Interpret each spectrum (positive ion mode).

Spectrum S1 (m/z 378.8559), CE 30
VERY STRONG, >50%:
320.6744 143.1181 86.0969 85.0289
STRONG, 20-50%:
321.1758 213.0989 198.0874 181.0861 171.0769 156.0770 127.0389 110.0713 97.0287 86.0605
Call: By mass alone: 171.0769 C7H11N2O3+, 156.0770 C6H10N3O2+, 143.1181 C7H15N2O+, 127.0389 C6H7O3+, 110.0713 C5H8N3+, 97.0287 C5H5O2+, 86.0969 C5H12N+, 86.0605 C4H8NO+, 85.0289 C4H5O2+. Commonly read as 110.0713 (histidine immonium), 86.0969 (leucine or isoleucine immonium), though other structures fit. Retention time: 303 s.

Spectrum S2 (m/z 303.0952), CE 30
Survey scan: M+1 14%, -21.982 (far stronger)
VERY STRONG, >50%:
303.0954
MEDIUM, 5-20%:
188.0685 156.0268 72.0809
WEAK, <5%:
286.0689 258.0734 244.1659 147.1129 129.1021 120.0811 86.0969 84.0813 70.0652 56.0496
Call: [M+Na]+ of C13H16N2O5; a weak lead is beta-aspartyl-phenylalanine, NC(CC(=O)NC(Cc1ccccc1)C(=O)O)C(=O)O or something close to it. Retention time: 303 s.
Chance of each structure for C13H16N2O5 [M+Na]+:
- 0.27 beta-aspartyl-phenylalanine, NC(CC(=O)NC(Cc1ccccc1)C(=O)O)C(=O)O
- 0.03 Asp-Phe, NC(CC(=O)O)C(=O)NC(Cc1ccccc1)C(=O)O
- 0.70 other
Annotated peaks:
- 56.0496: C3H6N+
- 70.0652: C4H8N+
- 72.0809: C4H10N+
- 84.0813: C5H10N+
- 86.0969: C5H12N+
- 120.0811: C8H10N+
- 129.1021: C6H13N2O+
- 156.0268: C4H7NNaO4+
- 188.0685: C9H11NNaO2+
- 258.0734: C12H13NNaO4+
- 286.0689: C13H13NNaO5+
- 303.0954: precursor

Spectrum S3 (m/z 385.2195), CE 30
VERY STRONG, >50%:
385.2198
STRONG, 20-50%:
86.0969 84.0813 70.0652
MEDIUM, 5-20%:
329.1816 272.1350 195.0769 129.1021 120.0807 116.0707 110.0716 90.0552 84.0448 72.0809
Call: By mass alone: 129.1021 C6H13N2O+, 120.0807 C8H10N+, 116.0707 C5H10NO2+, 110.0716 C5H8N3+, 90.0552 C3H8NO2+, 86.0969 C5H12N+, 84.0813 C5H10N+, 84.0448 C4H6NO+, 72.0809 C4H10N+, 70.0652 C4H8N+. Commonly read as 120.0807 (phenylalanine immonium), 110.0716 (histidine immonium), 86.0969 (leucine or isoleucine immonium), though other structures fit. The spectrum may be mixed. Retention time: 305 s.

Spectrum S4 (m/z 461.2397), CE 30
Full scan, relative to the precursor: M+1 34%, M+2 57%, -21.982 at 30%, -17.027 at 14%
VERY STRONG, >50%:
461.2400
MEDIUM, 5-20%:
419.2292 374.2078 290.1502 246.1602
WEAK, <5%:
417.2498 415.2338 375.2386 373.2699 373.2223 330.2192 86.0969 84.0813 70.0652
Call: Likely formula C23H32N4O6 ([M+H]+, ion C23H33N4O6+). Retention time: 305 s.
Annotated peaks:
- 70.0652: C4H8N+
- 84.0813: C5H10N+
- 86.0969: C5H12N+
- 246.1602: C14H20N3O+
- 290.1502: C15H20N3O3+
- 330.2192: C21H30O3+•
- 374.2078: C20H28N3O4+
- 375.2386: C20H31N4O3+
- 415.2338: C22H31N4O4+
- 417.2498: C22H33N4O4+
- 419.2292: C21H31N4O5+
- 461.2400: precursor

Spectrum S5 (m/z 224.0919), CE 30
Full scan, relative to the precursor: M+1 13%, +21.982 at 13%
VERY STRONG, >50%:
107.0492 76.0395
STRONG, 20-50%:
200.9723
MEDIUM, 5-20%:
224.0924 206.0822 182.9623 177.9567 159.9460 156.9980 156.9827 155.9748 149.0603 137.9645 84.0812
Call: [M+H]+ of C11H13NO4, probably 2-[3-(4-hydroxyphenyl)propanoylamino]acetic acid, O=C(O)CNC(=O)CCc1ccc(O)cc1. Retention time: 307 s.
Chance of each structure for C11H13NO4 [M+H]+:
- 0.73 2-[3-(4-hydroxyphenyl)propanoylamino]acetic acid, O=C(O)CNC(=O)CCc1ccc(O)cc1
- 0.27 other
Annotated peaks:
- 76.0395: C2H6NO2+
- 84.0812: C5H10N+
- 107.0492: C7H7O+ hydroxybenzyl
- 149.0603: C9H9O2+ (piece *C(=O)CCc1ccc(O)cc1)
- 206.0822: C11H12NO3+
- 224.0924: precursor

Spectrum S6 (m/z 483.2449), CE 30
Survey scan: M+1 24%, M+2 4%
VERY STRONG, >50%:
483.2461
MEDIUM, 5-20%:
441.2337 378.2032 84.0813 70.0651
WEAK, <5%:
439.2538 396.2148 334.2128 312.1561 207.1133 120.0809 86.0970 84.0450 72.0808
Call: Likely formula C22H34N4O8 ([M+H]+, ion C22H35N4O8+). Retention time: 308 s.
Annotated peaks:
- 70.0651: C4H8N+
- 72.0808: C4H10N+
- 84.0450: C4H6NO+
- 84.0813: C5H10N+
- 86.0970: C5H12N+
- 120.0809: C8H10N+
- 207.1133: C11H15N2O2+
- 312.1561: C14H22N3O5+
- 334.2128: C18H28N3O3+
- 378.2032: C19H28N3O5+
- 441.2337: C20H33N4O7+
- 483.2461: precursor

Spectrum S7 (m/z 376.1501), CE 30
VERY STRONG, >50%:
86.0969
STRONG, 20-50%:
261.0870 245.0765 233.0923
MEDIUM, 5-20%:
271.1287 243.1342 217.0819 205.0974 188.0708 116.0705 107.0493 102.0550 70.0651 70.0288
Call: Likely formula C18H21N3O6 ([M+H]+, ion C18H22N3O6+). Class: Carboxylic acids and derivatives. The spectrum may be mixed. Retention time: 309 s.
Annotated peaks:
- 70.0288: C3H4NO+
- 70.0651: C4H8N+
- 86.0969: C5H12N+
- 102.0550: C4H8NO2+
- 107.0493: C7H7O+
- 116.0705: C5H10NO2+
- 188.0708: C11H10NO2+
- 205.0974: C11H13N2O2+
- 217.0819: C8H13N2O5+
- 233.0923: C12H13N2O3+
- 245.0765: C9H13N2O6+
- 261.0870: C13H13N2O4+
- 271.1287: C12H19N2O5+

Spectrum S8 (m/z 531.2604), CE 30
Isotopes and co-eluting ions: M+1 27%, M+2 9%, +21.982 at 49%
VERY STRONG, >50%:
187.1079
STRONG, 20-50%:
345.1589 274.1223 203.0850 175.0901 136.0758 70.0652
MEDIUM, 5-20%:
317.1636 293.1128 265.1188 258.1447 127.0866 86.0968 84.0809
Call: By mass alone: 136.0758 C8H10NO+, 127.0866 C6H11N2O+, 86.0968 C5H12N+, 84.0809 C5H10N+, 70.0652 C4H8N+. Commonly read as 136.0758 (tyrosine immonium), 70.0652 (proline immonium), though other structures fit. Retention time: 309 s.

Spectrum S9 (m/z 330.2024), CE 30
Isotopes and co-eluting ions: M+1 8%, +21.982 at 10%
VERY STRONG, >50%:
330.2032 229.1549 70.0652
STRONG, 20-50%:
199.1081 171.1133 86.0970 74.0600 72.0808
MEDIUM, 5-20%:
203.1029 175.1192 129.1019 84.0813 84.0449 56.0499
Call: Likely formula C15H27N3O5 ([M+H]+, ion C15H28N3O5+). Retention time: 310 s.
Chance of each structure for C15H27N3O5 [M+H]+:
- 0.18 Thr-Ile-Pro, CCC(C)C(NC(=O)C(N)C(C)O)C(=O)N1CCCC1C(=O)O
- 0.04 Thr-Pro-Ile, CCC(C)C(NC(=O)C1CCCN1C(=O)C(N)C(C)O)C(=O)O
- 0.78 other
Annotated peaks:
- 56.0499: C3H6N+
- 70.0652: C4H8N+
- 72.0808: C4H10N+
- 74.0600: C3H8NO+
- 84.0449: C4H6NO+
- 84.0813: C5H10N+
- 86.0970: C5H12N+
- 129.1019: C6H13N2O+
- 171.1133: C8H15N2O2+
- 199.1081: C9H15N2O3+
- 203.1029: C8H15N2O4+
- 229.1549: C11H21N2O3+
- 330.2032: precursor

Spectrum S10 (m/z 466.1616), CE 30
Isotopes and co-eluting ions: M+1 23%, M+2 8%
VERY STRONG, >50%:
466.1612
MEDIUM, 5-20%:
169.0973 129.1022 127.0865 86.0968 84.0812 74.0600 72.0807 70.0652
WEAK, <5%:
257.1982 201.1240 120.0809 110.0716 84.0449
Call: By mass alone: 169.0973 C8H13N2O2+, 129.1022 C6H13N2O+, 127.0865 C6H11N2O+, 120.0809 C8H10N+, 110.0716 C5H8N3+, 86.0968 C5H12N+, 84.0812 C5H10N+, 84.0449 C4H6NO+, 74.0600 C3H8NO+, 72.0807 C4H10N+, 70.0652 C4H8N+. Commonly read as 120.0809 (phenylalanine immonium), 110.0716 (histidine immonium), 86.0968 (leucine or isoleucine immonium), though other structures fit. Candidate ion formulas, none certain: C19H29N3NaO7S+, score 0.42; C24H24N3O7+, score 0.18. Retention time: 310 s.

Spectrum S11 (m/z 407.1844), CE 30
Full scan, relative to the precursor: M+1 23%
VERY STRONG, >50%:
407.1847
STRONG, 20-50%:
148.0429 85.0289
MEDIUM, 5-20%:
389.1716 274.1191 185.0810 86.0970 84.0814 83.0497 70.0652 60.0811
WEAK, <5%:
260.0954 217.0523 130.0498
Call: By mass alone: 130.0498 C5H8NO3+, 86.0970 C5H12N+, 85.0289 C4H5O2+, 84.0814 C5H10N+, 83.0497 C5H7O+, 70.0652 C4H8N+, 60.0811 C3H10N+. Commonly read as 86.0970 (leucine or isoleucine immonium), 85.0289 (the acylcarnitine marker), 84.0814 (lysine or pipecolate immonium), though other structures fit. Candidate ion formulas, none certain: C17H31N2O7S+, score 0.30. Retention time: 310 s.

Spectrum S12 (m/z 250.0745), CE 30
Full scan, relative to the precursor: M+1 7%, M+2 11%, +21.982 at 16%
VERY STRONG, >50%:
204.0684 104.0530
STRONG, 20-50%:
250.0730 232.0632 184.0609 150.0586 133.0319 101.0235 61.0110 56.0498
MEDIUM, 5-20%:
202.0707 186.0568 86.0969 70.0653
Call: [M+H]+ of C9H15NO5S, probably N-succinyl methionine, CSCCC(NC(=O)CCC(=O)O)C(=O)O. Class: Carboxylic acids and derivatives. Retention time: 311 s.
Chance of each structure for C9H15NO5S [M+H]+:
- 0.74 N-succinyl methionine, CSCCC(NC(=O)CCC(=O)O)C(=O)O
- 0.26 other
Annotated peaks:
- 56.0498: C3H6N+
- 61.0110: C2H5S+
- 70.0653: C4H8N+
- 86.0969: C5H12N+
- 101.0235: C4H5O3+ (piece *C(=O)CCC(=O)O)
- 104.0530: C4H10NS+
- 133.0319: C5H9O2S+ (piece *C(CCSC)C(=O)O)
- 150.0586: C5H12NO2S+ (piece *NC(CCSC)C(=O)O)
- 184.0609: C8H10NO4+
- 202.0707: C8H12NO5+
- 204.0684: C8H14NO3S+
- 232.0632: C9H14NO4S+
- 250.0730: precursor

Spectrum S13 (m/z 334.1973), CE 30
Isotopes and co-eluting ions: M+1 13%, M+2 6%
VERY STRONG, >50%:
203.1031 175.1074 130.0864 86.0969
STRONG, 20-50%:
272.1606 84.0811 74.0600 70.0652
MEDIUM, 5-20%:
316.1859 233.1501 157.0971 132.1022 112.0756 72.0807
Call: [M+H]+ of C14H27N3O6; a weak lead is Thr-Thr-Leu, CC(C)CC(NC(=O)C(NC(=O)C(N)C(C)O)C(C)O)C(=O)O or something close to it. Class: Polypeptides. Retention time: 311 s.
Chance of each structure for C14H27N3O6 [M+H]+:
- 0.15 Thr-Thr-Leu, CC(C)CC(NC(=O)C(NC(=O)C(N)C(C)O)C(C)O)C(=O)O
- 0.11 Thr-Thr-Ile, CCC(C)C(NC(=O)C(NC(=O)C(N)C(C)O)C(C)O)C(=O)O
- 0.74 other
Annotated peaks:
- 70.0652: C4H8N+
- 72.0807: C4H10N+
- 74.0600: C3H8NO+
- 84.0811: C5H10N+
- 86.0969: C5H12N+
- 112.0756: C6H10NO+
- 130.0864: C6H12NO2+
- 132.1022: C6H14NO2+
- 157.0971: C7H13N2O2+
- 175.1074: C7H15N2O3+
- 203.1031: C8H15N2O4+
- 233.1501: C10H21N2O4+
- 272.1606: C12H22N3O4+
- 316.1859: C14H26N3O5+

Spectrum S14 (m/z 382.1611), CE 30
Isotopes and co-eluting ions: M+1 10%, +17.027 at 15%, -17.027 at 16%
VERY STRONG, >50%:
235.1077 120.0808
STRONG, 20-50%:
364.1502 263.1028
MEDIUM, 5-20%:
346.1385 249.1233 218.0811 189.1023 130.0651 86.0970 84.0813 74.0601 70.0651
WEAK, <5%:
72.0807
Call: Likely Asp-Phe-Thr, CC(O)C(NC(=O)C(Cc1ccccc1)NC(=O)C(N)CC(=O)O)C(=O)O or a close isomer (C17H23N3O7, [M+H]+). Class: Polypeptides. Retention time: 311 s.
Chance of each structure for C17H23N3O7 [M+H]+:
- 0.74 Asp-Phe-Thr, CC(O)C(NC(=O)C(Cc1ccccc1)NC(=O)C(N)CC(=O)O)C(=O)O
- 0.26 other
Annotated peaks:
- 70.0651: C4H8N+
- 72.0807: C4H10N+
- 74.0601: C3H8NO+
- 84.0813: C5H10N+
- 86.0970: C5H12N+
- 120.0808: C8H10N+
- 130.0651: C9H8N+
- 189.1023: C11H13N2O+
- 218.0811: C12H12NO3+
- 235.1077: C12H15N2O3+
- 249.1233: C13H17N2O3+
- 263.1028: C13H15N2O4+
- 364.1502: C17H22N3O6+

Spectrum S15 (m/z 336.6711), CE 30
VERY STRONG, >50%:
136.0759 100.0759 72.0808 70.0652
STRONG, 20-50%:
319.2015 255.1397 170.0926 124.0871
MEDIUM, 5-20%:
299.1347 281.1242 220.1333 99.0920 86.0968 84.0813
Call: By mass alone: 136.0759 C8H10NO+, 124.0871 C6H10N3+, 100.0759 C5H10NO+, 99.0920 C5H11N2+, 86.0968 C5H12N+, 84.0813 C5H10N+, 72.0808 C4H10N+, 70.0652 C4H8N+. Commonly read as 136.0759 (tyrosine immonium), 70.0652 (proline immonium), though other structures fit. The spectrum may be mixed. Retention time: 313 s.

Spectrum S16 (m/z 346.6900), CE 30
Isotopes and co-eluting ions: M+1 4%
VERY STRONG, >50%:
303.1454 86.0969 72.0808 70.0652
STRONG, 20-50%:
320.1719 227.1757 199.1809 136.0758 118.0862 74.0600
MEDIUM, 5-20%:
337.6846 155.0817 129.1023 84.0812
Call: By mass alone: 136.0758 C8H10NO+, 129.1023 C6H13N2O+, 118.0862 C5H12NO2+, 86.0969 C5H12N+, 84.0812 C5H10N+, 74.0600 C3H8NO+, 72.0808 C4H10N+, 70.0652 C4H8N+. Commonly read as 136.0758 (tyrosine immonium), 86.0969 (leucine or isoleucine immonium), 70.0652 (proline immonium), though other structures fit. Retention time: 314 s.

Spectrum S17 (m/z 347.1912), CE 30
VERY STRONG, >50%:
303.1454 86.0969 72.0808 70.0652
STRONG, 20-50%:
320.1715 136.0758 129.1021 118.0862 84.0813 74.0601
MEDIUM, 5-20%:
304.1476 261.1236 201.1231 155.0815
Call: By mass alone: 155.0815 C7H11N2O2+, 136.0758 C8H10NO+, 129.1021 C6H13N2O+, 118.0862 C5H12NO2+, 86.0969 C5H12N+, 84.0813 C5H10N+, 74.0601 C3H8NO+, 72.0808 C4H10N+, 70.0652 C4H8N+. Commonly read as 136.0758 (tyrosine immonium), 86.0969 (leucine or isoleucine immonium), 84.0813 (lysine or pipecolate immonium), though other structures fit. The spectrum may be mixed. Retention time: 314 s.

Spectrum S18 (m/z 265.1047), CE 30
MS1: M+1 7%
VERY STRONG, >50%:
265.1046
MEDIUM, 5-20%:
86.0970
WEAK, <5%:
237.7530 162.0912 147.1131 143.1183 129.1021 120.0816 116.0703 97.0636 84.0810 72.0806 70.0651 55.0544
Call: By mass alone: 147.1131 C6H15N2O2+, 143.1183 C7H15N2O+, 129.1021 C6H13N2O+, 116.0703 C5H10NO2+, 86.0970 C5H12N+, 84.0810 C5H10N+, 72.0806 C4H10N+, 70.0651 C4H8N+, 55.0544 C4H7+. Commonly read as 86.0970 (leucine or isoleucine immonium), 84.0810 (lysine or pipecolate immonium), 70.0651 (proline immonium), though other structures fit. Retention time: 314 s.

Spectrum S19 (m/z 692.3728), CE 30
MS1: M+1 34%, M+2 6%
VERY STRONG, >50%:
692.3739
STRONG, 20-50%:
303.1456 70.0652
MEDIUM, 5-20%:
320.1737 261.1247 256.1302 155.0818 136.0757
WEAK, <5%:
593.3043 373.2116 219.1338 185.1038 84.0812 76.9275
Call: Likely formula C31H49N9O9 ([M+H]+, ion C31H50N9O9+). Class: Polypeptides. Retention time: 315 s.
Chance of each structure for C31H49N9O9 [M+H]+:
- 0.14 CC(C)C(NC(=O)C(NC(=O)CNC(=O)C1CCCN1C(=O)C(CCCNC(=N)N)NC(=O)C(N)Cc1ccc(O)cc1)C(C)O)C(=O)O (in silico)
- 0.86 other
Annotated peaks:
- 70.0652: C4H8N+
- 84.0812: C5H10N+
- 136.0757: C8H10NO+
- 155.0818: C7H11N2O2+
- 185.1038: C7H13N4O2+
- 219.1338: C9H19N2O4+
- 303.1456: C15H19N4O3+
- 373.2116: C21H29N2O4+
- 593.3043: C26H41N8O8+
- 692.3739: precursor

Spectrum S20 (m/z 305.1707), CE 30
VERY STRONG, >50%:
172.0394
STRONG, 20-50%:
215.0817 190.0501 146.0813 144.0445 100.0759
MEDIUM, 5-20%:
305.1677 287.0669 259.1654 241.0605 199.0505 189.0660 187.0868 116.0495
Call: Tentative composition C13H25N2O6+. A better scan would help confirm this. The spectrum may be mixed. Retention time: 315 s.

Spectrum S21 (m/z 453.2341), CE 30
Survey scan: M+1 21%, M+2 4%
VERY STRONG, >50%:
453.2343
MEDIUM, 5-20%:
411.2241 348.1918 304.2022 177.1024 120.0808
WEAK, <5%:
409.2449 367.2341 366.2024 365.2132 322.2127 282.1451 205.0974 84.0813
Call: Tentative composition C21H33N4O7+. Retention time: 317 s.
Annotated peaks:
- 84.0813: C5H10N+
- 120.0808: C8H10N+
- 177.1024: C10H13N2O+
- 205.0974: C11H13N2O2+
- 282.1451: C13H20N3O4+
- 304.2022: C17H26N3O2+
- 322.2127: C17H28N3O3+
- 348.1918: C18H26N3O4+
- 366.2024: C18H28N3O5+
- 367.2341: C18H31N4O4+
- 409.2449: C20H33N4O5+
- 411.2241: C19H31N4O6+
- 453.2343: precursor

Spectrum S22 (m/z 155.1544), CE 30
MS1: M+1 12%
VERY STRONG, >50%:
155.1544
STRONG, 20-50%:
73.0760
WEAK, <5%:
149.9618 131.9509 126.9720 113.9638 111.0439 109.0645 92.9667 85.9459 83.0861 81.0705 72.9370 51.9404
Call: Tentative composition C9H19N2+. Retention time: 317 s.
Annotated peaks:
- 73.0760: C3H9N2+
- 81.0705: C6H9+
- 83.0861: C6H11+
- 155.1544: precursor

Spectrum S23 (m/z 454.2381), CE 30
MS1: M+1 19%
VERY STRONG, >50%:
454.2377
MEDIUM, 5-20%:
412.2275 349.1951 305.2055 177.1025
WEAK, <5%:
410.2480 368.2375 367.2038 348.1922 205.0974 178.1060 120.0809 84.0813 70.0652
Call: Tentative composition C21H33N4O7+. What was isolated is the M+1 isotope of that ion. Retention time: 317 s.

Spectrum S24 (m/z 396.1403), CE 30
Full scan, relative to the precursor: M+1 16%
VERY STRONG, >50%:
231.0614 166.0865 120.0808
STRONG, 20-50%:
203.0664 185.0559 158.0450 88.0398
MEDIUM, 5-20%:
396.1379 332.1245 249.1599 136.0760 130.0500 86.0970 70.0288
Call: [M+H]+ of C17H21N3O8; a weak lead is Asp-Asp-Phe, NC(CC(=O)O)C(=O)NC(CC(=O)O)C(=O)NC(Cc1ccccc1)C(=O)O or something close to it. Retention time: 318 s.
Chance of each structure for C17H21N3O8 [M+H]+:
- 0.20 NC(CC(=O)NC(CC(=O)O)C(=O)NC(Cc1ccccc1)C(=O)O)C(=O)O
- 0.16 Asp-Asp-Phe, NC(CC(=O)O)C(=O)NC(CC(=O)O)C(=O)NC(Cc1ccccc1)C(=O)O
- 0.64 other
Annotated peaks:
- 70.0288: C3H4NO+
- 86.0970: C5H12N+
- 88.0398: C3H6NO2+
- 120.0808: C8H10N+
- 130.0500: C5H8NO3+
- 136.0760: C8H10NO+
- 158.0450: C6H8NO4+
- 166.0865: C9H12NO2+
- 185.0559: C7H9N2O4+
- 203.0664: C7H11N2O5+
- 231.0614: C8H11N2O6+
- 249.1599: C14H21N2O2+
- 332.1245: C16H18N3O5+
- 396.1379: precursor

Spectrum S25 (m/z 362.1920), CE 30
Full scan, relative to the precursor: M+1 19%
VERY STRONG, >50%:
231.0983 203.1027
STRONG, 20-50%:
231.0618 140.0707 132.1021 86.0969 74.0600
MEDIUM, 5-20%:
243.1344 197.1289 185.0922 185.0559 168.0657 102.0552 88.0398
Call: [M+H]+ of C15H27N3O7; a weak lead is Thr-Glu-Ile, CCC(C)C(NC(=O)C(CCC(=O)O)NC(=O)C(N)C(C)O)C(=O)O or something close to it. Class: Polypeptides. Retention time: 318 s.
Chance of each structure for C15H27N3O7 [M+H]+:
- 0.25 Thr-Glu-Leu, CC(C)CC(NC(=O)C(CCC(=O)O)NC(=O)C(N)C(C)O)C(=O)O
- 0.09 Thr-Glu-Ile, CCC(C)C(NC(=O)C(CCC(=O)O)NC(=O)C(N)C(C)O)C(=O)O
- 0.66 other
Annotated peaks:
- 74.0600: C3H8NO+
- 86.0969: C5H12N+
- 88.0398: C3H6NO2+
- 102.0552: C4H8NO2+
- 132.1021: C6H14NO2+
- 140.0707: C7H10NO2+
- 168.0657: C8H10NO3+
- 185.0559: C7H9N2O4+
- 185.0922: C8H13N2O3+
- 197.1289: C10H17N2O2+
- 203.1027: C8H15N2O4+
- 231.0618: C8H11N2O6+
- 231.0983: C9H15N2O5+
- 243.1344: C11H19N2O4+

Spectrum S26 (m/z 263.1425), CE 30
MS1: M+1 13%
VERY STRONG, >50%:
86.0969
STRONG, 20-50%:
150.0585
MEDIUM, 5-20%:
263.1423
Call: Tentative composition C11H23N2O3S+. The call may need more than this one scan. Retention time: 319 s.
Chance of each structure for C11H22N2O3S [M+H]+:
- 0.12 Leu-met, CSCCC(NC(=O)C(N)CC(C)C)C(=O)O
- 0.04 H-Ile-Met-OH, CCC(C)C(N)C(=O)NC(CCSC)C(=O)O
- 0.84 other
Annotated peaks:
- 86.0969: C5H12N+
- 150.0585: C5H12NO2S+
- 263.1423: precursor

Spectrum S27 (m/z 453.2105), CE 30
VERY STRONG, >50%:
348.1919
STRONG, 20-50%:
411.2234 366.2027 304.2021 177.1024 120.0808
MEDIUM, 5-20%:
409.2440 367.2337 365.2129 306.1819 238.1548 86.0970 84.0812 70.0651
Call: By mass alone: 120.0808 C8H10N+, 86.0970 C5H12N+, 84.0812 C5H10N+, 70.0651 C4H8N+. Commonly read as 120.0808 (phenylalanine immonium), 84.0812 (lysine or pipecolate immonium), 70.0651 (proline immonium), though other structures fit. The spectrum may be mixed. Retention time: 319 s.

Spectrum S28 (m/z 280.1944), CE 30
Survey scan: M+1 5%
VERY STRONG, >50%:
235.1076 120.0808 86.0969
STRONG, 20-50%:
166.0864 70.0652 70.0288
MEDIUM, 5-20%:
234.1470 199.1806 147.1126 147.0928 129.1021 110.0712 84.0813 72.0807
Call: By mass alone: 86.0969 C5H12N+, 72.0807 C4H10N+, 70.0652 C4H8N+, 70.0288 C3H4NO+. Commonly read as 86.0969 (leucine or isoleucine immonium), 70.0652 (proline immonium), though other structures fit. Retention time: 320 s.

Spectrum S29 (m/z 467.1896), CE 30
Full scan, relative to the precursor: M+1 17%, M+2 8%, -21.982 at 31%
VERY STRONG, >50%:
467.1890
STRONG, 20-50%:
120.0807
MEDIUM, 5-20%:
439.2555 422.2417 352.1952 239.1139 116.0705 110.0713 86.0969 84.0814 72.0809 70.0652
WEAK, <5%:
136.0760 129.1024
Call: By mass alone: 136.0760 C8H10NO+, 129.1024 C6H13N2O+, 120.0807 C8H10N+, 116.0705 C5H10NO2+, 110.0713 C5H8N3+, 86.0969 C5H12N+, 84.0814 C5H10N+, 72.0809 C4H10N+, 70.0652 C4H8N+. Commonly read as 136.0760 (tyrosine immonium), 120.0807 (phenylalanine immonium), 110.0713 (histidine immonium), though other structures fit. Retention time: 320 s.

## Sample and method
Instrument: Thermo Q Exactive Orbitrap
This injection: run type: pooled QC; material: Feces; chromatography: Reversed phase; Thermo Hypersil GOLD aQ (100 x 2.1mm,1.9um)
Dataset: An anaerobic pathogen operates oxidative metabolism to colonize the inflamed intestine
